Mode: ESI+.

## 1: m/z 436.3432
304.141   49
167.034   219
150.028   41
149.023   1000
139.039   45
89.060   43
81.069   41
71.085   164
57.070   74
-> Likely formula C26H42O4 ([M+NH4]+, ion C26H46NO4+). Class: Benzene and substituted derivatives. tR 34 s.
Assigned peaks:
57.070 C4H9+
71.085 C5H11+
81.069 C6H9+
139.039 C7H7O3+
149.023 C8H5O3+
167.034 C8H7O4+
Structure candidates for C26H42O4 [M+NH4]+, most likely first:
0.11 Dinonyl phthalate, CCCCCCCCCOC(=O)c1ccccc1C(=O)OCCCCCCCCC
0.05 Octyl decyl phthalate, CCCCCCCCCCOC(=O)c1ccccc1C(=O)OCCCCCCCC
0.04 1-O-heptyl 2-O-undecyl benzene-1,2-dicarboxylate, CCCCCCCCCCCOC(=O)c1ccccc1C(=O)OCCCCCCC
0.03 bis(2-ethylheptyl) benzene-1,2-dicarboxylate, CCCCCC(CC)COC(=O)c1ccccc1C(=O)OCC(CC)CCCCC
0.77 none of these

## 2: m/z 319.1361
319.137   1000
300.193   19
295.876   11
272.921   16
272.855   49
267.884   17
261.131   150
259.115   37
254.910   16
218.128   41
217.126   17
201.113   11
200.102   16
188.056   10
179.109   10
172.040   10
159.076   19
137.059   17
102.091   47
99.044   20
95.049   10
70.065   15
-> Ion formula probably C12H24NaO8+. tR 64 s.

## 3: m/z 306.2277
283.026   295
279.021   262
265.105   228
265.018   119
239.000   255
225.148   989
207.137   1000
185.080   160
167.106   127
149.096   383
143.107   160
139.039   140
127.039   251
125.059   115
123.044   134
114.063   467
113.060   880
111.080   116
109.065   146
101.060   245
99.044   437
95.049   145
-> Ion formula probably C15H32NO5+. This spectrum alone may not be enough to confirm it. tR 87 s.
Assigned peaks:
95.049 C6H7O+
99.044 C5H7O2+
101.060 C5H9O2+
109.065 C7H9O+
111.080 C7H11O+
113.060 C6H9O2+
123.044 C7H7O2+
125.059 C7H9O2+
127.039 C6H7O3+
139.039 C7H7O3+
143.107 C8H15O2+
149.096 C10H13O+
167.106 C10H15O2+
207.137 C13H19O2+
225.148 C13H21O3+

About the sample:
Source given for the study: built environment
Mass spectrometer: Q Exactive
This injection: method: C18 positive ESI Q Exactive Plus; extract: 50% ethanol; surface location: floor_addIfOfficeOrLab; material: linoleum surface swab; setting: office building
Data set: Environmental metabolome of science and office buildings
